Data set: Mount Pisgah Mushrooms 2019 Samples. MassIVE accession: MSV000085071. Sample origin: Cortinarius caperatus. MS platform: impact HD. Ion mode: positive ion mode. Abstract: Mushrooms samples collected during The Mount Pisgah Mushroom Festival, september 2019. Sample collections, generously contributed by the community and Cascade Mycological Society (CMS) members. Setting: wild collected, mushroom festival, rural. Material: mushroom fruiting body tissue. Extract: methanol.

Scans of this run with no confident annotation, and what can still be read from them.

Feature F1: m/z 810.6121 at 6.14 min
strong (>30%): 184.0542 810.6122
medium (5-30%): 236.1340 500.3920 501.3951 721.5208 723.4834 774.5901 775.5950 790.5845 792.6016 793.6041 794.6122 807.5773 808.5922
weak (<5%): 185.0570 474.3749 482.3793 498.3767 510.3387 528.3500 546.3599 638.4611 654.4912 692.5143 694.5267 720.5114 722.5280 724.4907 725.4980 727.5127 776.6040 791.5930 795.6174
Mass differences fit H2O to 792.6016, 2 H2O to 774.5901. No formula scored well. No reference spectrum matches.

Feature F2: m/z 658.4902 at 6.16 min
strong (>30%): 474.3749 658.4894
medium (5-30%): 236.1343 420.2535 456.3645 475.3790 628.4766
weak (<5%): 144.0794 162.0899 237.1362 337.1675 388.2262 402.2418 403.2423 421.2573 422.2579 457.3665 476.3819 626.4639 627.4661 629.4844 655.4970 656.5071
Mass differences fit CH2O to 628.4766, CH4O to 626.4639. No formula scored well. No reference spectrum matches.

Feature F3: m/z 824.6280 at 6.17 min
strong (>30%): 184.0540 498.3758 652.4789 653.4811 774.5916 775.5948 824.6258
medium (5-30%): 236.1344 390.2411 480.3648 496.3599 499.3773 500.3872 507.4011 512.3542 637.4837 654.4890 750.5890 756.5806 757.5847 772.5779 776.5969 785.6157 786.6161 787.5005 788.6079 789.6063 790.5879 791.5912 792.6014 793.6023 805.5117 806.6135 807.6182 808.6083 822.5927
Mass differences fit H2O to 806.6135, CH4O to 792.6014, 2 H2O to 788.6079. No formula scored well. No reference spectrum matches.

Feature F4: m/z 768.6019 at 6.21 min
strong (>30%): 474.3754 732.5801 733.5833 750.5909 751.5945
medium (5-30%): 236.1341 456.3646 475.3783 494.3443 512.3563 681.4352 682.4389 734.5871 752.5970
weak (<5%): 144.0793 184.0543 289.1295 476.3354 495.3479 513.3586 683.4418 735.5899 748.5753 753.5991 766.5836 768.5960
Mass differences fit H2O to 750.5909, 2 H2O to 732.5801. No formula scored well. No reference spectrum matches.

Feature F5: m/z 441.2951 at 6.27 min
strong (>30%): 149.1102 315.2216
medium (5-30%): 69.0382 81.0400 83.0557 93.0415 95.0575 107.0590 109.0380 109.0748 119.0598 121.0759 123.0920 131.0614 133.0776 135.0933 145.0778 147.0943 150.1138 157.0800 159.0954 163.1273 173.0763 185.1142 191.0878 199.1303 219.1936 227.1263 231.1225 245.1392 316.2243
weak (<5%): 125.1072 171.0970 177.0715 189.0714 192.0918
Small ions: 123.0920 C7H11N2+, 121.0759 C7H9N2+, 119.0598 C7H7N2+. No formula scored well. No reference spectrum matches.

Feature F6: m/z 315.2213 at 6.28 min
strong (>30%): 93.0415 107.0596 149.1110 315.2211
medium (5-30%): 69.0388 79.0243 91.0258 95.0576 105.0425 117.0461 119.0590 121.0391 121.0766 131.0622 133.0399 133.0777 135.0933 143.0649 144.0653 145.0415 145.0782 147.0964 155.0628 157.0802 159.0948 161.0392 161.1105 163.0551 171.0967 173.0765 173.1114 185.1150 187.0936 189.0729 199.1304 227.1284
Small ions: 107.0596 C6H7N2+. No formula scored well. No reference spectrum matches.

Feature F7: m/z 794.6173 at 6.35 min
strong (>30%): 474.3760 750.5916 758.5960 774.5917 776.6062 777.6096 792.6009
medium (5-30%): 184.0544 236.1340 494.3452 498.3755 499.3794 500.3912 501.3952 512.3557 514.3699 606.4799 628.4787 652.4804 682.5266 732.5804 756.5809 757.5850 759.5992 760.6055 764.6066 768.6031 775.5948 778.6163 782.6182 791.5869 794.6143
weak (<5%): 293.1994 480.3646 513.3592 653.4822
Mass differences fit H2O to 776.6062, CH2O to 764.6066, 2 H2O to 758.5960. No formula scored well. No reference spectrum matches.

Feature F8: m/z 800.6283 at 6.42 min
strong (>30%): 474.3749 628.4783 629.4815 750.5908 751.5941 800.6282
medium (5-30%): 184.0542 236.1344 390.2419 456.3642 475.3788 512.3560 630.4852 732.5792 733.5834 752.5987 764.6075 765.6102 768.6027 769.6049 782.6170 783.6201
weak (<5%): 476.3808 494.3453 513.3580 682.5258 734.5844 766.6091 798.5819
Mass differences fit H2O to 782.6170, CH4O to 768.6027, 2 H2O to 764.6075. No formula scored well. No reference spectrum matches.
